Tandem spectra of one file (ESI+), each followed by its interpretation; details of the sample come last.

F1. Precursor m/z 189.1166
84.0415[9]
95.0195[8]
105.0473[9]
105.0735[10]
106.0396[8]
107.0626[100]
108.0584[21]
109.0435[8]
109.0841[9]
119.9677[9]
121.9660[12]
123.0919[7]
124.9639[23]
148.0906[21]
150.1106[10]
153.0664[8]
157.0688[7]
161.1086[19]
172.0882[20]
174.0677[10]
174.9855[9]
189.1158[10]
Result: Tentative formulas, best first: C7H17N4S+, score 0.12. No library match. Observed at 484 s.

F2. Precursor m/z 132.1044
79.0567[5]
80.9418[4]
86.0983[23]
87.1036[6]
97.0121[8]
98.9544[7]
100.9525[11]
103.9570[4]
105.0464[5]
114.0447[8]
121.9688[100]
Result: Neutral losses: CH2O2 to 86.0983. No confident formula. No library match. Observed at 506 s.

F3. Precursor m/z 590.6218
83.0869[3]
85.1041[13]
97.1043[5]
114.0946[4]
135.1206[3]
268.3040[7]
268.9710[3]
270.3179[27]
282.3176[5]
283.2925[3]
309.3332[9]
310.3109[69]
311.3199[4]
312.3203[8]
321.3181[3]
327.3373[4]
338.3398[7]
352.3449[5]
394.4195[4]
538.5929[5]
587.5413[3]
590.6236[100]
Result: Best ion formula, uncertain: C40H80NO+. Observed at 480 s.
Ranked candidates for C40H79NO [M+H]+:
0.39 N-octadecyldocos-13-enamide, CCCCCCCCC=CCCCCCCCCCCCC(=O)NCCCCCCCCCCCCCCCCCC
0.61 not listed
Assigned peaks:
83.0869 = C6H11+
270.3179 = C18H40N+
282.3176 = C19H40N+
310.3109 = C20H40NO+
321.3181 = C22H41O+
338.3398 = C22H44NO+
538.5929 = C36H76NO+ (loss of C4H4)
590.6236 = C40H80NO+ precursor

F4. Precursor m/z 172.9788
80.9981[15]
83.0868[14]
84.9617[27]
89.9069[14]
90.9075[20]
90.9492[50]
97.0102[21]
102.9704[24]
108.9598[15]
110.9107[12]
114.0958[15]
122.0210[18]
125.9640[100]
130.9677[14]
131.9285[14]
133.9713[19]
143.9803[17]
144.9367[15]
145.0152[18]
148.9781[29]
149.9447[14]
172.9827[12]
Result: Neutral losses: C2H2O to 130.9677. No confident formula. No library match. Observed at 616 s.

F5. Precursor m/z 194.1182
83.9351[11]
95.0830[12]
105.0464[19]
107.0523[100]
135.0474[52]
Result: Composition C11H16NO2+; not identified further. Some main peaks are unassigned, so the spectrum may be mixed. Observed at 349 s.

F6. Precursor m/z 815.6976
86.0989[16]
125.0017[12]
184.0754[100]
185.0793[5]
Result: Likely the lipid SM 42:2;O2 (C47H93N2O6P, [M+H]+). The selected precursor is its M+2 isotope peak. Observed at 363 s.

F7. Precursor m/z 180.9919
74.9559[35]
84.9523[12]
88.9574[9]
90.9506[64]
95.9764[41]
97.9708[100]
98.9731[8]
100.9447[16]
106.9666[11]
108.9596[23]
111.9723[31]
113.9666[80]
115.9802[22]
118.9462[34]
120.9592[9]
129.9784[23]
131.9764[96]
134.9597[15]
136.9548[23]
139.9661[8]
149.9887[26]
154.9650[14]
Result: Reads as inorganic or metal-containing ion. Observed at 567 s.

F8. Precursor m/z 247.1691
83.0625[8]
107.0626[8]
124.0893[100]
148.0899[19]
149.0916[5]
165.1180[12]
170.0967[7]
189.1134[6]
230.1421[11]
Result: Best ion formula, uncertain: C12H19N6+. This scan alone may not settle the call. Some main peaks are unassigned, so the spectrum may be mixed. Observed at 342 s.

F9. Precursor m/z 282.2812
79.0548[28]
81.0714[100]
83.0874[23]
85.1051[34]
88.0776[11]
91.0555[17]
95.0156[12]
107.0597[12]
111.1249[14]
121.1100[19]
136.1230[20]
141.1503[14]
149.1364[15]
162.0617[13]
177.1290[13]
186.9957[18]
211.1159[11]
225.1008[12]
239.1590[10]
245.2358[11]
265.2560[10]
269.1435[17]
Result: Best ion formula, uncertain: C18H36NO+. Observed at 449 s.
Assigned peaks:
79.0548 = C6H7+
81.0714 = C6H9+
83.0874 = C6H11+ (loss of C12H25NO)
88.0776 = C4H10NO+ (loss of C14H26)
91.0555 = C7H7+ (loss of C11H29NO)
265.2560 = C18H33O+ (loss of NH3)

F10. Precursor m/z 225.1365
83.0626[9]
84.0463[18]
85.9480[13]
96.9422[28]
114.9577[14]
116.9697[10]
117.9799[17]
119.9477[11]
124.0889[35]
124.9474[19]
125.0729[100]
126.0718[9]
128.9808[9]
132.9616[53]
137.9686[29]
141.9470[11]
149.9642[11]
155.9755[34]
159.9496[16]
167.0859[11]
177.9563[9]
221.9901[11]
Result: No confident formula. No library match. Observed at 554 s.

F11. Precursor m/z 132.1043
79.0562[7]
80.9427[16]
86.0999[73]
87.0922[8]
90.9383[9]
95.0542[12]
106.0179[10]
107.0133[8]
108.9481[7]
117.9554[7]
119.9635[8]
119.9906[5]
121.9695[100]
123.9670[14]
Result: Neutral losses: CH2O2 to 86.0999. No confident formula. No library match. Observed at 440 s.

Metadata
Instrument: maXis
Preparation in this study: Tissue homogenized with a bead in 50% methanol (aqueous), then 3:1 dichloromethane:methanol (organic). Kinetex C8 column, water/acetonitrile with 0.1% formic acid, maXis Impact HD QTOF, positive mode, data-dependent MS/MS.
Run type: standard
Material: sulfamethazine, sulfadimethoxine, sulfachloropyridazine, coumarin-314, sulfamethizole, amitriptyline
Dataset: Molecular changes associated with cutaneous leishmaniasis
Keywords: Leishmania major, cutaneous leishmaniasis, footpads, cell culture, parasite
